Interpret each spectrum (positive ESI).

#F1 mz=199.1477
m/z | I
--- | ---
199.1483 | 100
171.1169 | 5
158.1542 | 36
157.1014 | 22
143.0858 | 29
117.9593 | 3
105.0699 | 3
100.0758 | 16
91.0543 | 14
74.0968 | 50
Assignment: Best ion formula, uncertain: C15H19+. May be an in-source fragment. It comes off at 4.7 min.

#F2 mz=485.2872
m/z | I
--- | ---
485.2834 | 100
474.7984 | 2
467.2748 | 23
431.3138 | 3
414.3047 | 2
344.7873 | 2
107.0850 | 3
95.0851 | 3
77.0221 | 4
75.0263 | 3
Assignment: Fragments with one fitting formula: 107.0850 C8H11+, 95.0851 C7H11+. It comes off at 4.7 min.

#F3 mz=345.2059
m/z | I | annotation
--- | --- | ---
345.2070 | 100 | C21H29O4+ (precursor)
203.1069 | 66 | C13H15O2+ (loss of C8H14O2)
189.0912 | 18 | C12H13O2+ (loss of C9H16O2)
165.0914 | 27 | C10H13O2+ (loss of C11H16O2)
151.1122 | 12 | C10H15O+ (loss of C11H14O3)
149.1330 | 8 | C11H17+ (loss of C10H12O4)
135.1167 | 14 | C10H15+
121.1015 | 7 | C9H13+
109.1014 | 17 | C8H13+
95.0855 | 12 | C7H11+
Assignment: Likely formula C21H28O4 ([M+H]+, ion C21H29O4+). It comes off at 4.7 min.
Chance of each structure for C21H28O4 [M+H]+: CC(=CCCC1(C)C=Cc2c(C)c(O)c(C)c(C)c2O1)CCC(=O)O (in silico) 0.15 | other 0.85

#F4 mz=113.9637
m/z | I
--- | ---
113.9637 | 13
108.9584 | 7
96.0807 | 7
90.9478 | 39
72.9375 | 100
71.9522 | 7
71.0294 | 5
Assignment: Probably not a sample metabolite as such: iron adduct ion, FeC2H4NO+. It comes off at 4.7 min.

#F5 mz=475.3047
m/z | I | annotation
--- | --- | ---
215.1426 | 54 | C15H19O+
167.1490 | 50 | 
135.1170 | 46 | C10H15+
109.1013 | 88 | C8H13+
107.0858 | 78 | C8H11+
95.0860 | 100 | C7H11+
81.0702 | 67 | C6H9+
Assignment: Best ion formula, uncertain: C28H43O6+. It comes off at 4.7 min.
Chance of each structure for C28H42O6 [M+H]+: Skeletocutin M, CC1=C(CCCCCCCCCCCCCCCCCCC2=C(C)C(=O)OC2=O)C(=O)OC1=O 0.11 | other 0.89

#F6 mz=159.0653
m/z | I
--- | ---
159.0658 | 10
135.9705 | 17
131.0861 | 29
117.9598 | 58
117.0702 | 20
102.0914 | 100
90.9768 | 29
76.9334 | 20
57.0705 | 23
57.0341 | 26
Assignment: Best ion formula, uncertain: C7H11O4+. The call may need more than this one scan. It comes off at 4.8 min.

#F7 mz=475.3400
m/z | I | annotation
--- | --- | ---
475.3428 | 100 | C29H47O5+ (precursor)
457.2987 | 7 | 
416.4371 | 7 | 
296.9683 | 6 | 
133.1008 | 6 | C10H13+
121.1012 | 10 | C9H13+
109.1013 | 11 | C8H13+
107.0851 | 7 | C8H11+
105.0699 | 8 | C8H9+
95.0857 | 10 | C7H11+
Assignment: Best ion formula, uncertain: C29H47O5+. This scan alone may not settle the call. It comes off at 4.8 min.

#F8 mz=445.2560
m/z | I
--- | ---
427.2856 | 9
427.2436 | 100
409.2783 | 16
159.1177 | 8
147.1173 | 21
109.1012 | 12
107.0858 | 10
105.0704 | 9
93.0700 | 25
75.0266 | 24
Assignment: Likely formula C24H38O6 ([M+Na]+, ion C24H38NaO6+). It comes off at 4.8 min.

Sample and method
Source: Rattus norvegicus
Instrument: Q Exactive
Preparation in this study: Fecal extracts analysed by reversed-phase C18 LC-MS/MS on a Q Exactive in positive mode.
Sample: material: feces; setting: chronic disruption of rhythms; treatment: control diet
Project: ONR Primary - Rat - fecal
Repository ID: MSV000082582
